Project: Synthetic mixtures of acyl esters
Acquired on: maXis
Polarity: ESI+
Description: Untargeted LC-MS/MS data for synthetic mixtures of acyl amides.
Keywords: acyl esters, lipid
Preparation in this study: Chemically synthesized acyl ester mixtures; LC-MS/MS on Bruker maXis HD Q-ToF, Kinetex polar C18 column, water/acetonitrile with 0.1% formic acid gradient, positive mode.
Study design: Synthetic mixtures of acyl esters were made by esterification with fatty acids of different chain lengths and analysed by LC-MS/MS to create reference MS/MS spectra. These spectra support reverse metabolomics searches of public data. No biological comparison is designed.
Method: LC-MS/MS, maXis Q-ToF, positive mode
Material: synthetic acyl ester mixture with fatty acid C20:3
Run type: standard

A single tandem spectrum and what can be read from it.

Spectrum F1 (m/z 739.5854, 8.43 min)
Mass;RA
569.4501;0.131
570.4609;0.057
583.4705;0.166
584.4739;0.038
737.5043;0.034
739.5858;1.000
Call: Best ion formula, uncertain: C45H80NaO6+.
